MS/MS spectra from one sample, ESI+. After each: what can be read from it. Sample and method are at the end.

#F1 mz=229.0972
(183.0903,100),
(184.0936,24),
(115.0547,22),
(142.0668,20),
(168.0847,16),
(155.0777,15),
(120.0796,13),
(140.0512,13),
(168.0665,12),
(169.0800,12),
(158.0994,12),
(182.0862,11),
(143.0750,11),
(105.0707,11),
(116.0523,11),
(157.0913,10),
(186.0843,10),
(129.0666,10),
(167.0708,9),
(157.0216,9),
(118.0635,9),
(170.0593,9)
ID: Ion C13H13N2O2+, likely [M+H]+ of C13H12N2O2; structure open. Some main peaks are unassigned, so the spectrum may be mixed. tR 2.9 min.

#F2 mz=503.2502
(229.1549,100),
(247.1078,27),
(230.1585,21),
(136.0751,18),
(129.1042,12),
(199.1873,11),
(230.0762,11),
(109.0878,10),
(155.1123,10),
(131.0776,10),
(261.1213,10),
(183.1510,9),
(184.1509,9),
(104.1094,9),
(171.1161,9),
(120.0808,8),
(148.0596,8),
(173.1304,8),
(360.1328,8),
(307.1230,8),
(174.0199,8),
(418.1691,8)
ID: Best ion formula, uncertain: C25H35N4O7+. Estimated probability 0.80. tR 3.5 min.
Peaks: 120.0808: C8H10N+; 136.0751: C8H10NO+; 148.0596: C5H10NO4+; 171.1161: C13H15+; 229.1549: C11H21N2O3+; 230.0762: C8H12N3O5+; 247.1078: C13H15N2O3+; 261.1213: C14H17N2O3+; 307.1230: C10H19N4O7+ (loss of C15H16)

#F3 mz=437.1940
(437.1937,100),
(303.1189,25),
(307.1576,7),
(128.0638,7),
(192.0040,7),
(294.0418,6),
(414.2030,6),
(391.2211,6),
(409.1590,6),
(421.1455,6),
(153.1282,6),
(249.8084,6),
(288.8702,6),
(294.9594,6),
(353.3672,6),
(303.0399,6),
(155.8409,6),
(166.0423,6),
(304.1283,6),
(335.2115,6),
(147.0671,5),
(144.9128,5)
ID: Best ion formula, uncertain: C24H30NaO6+. tR 5.5 min.

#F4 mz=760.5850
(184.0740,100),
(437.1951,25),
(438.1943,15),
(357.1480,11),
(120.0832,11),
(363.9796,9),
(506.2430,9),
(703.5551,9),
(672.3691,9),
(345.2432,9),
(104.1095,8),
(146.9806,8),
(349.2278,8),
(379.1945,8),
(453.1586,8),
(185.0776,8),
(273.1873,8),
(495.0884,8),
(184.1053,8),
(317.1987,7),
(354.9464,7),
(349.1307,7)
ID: Probably PC 34:1, C42H82NO8P, as [M+H]+. Estimated probability 0.74. tR 5.7 min.
Peaks: 184.0740: C5H15NO4P+; 345.2432: C22H33O3+

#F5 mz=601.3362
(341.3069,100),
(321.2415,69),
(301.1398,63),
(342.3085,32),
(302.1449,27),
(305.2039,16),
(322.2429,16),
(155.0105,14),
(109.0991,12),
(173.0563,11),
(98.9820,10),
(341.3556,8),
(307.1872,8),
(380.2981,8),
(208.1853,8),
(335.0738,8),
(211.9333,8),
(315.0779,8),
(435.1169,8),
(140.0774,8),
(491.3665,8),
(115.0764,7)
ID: A weak lead: LPI 18:0, C27H53O12P, [M+H]+. Estimated probability 0.57. tR 6.5 min.
Peaks: 155.0105: C3H8O5P+; 173.0563: C4H14O5P+; 301.1398: C11H26O7P+; 315.0779: C17H16O4P+; 321.2415: C20H33O3+; 335.0738: C9H20O11P+; 341.3069: C21H41O3+

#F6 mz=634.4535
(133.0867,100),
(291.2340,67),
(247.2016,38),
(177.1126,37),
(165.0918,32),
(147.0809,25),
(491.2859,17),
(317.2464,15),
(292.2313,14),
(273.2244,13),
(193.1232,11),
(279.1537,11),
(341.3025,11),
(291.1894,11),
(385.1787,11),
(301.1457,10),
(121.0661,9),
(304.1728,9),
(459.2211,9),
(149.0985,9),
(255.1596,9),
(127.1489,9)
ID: [M+NH4]+ of C33H60O10; best candidate, uncertain: Nonoxynol-9, CCCCCCCCCc1ccc(OCCOCCOCCOCCOCCOCCOCCOCCOCCO)cc1. Estimated probability 0.62. tR 6.7 min.
Chance of each structure for C33H60O10 [M+NH4]+: Nonoxynol-9, CCCCCCCCCc1ccc(OCCOCCOCCOCCOCCOCCOCCOCCOCCO)cc1 0.62; CCCCCCCCCc1ccccc1OCCOCCOCCOCCOCCOCCOCCOCCOCCO 0.03; other 0.35
Peaks: 127.1489: C9H19+; 133.0867: C6H13O3+; 147.0809: C10H11O+; 165.0918: C10H13O2+; 177.1126: C8H17O4+; 193.1232: C12H17O2+; 255.1596: C14H23O4+; 317.2464: C21H33O2+; 341.3025: C21H41O3+; 491.2859: C24H43O10+ (loss of C9H21N)

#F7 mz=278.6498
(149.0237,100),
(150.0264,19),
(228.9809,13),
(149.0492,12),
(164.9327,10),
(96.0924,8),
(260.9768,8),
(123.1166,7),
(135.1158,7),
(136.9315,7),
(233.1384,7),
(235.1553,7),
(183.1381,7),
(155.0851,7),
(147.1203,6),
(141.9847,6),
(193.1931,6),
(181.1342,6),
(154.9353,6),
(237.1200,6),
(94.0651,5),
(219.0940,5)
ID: Formula: undetermined. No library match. tR 6.8 min.

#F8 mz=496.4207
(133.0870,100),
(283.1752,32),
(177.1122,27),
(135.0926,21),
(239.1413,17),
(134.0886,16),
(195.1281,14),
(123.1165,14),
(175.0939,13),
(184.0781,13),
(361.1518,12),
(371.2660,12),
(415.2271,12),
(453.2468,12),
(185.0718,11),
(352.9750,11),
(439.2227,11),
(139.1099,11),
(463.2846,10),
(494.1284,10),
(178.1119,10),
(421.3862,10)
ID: Best ion formula, uncertain: C26H58NO7+. tR 7.6 min.

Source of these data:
Organism listed for the study: Pseudomonas aeruginosa group
MS platform: maXis
Health: cystic fibrosis
Material: sputum culture in artificial CF medium
Setting: pH 8
Project: WinCF pH Experiments
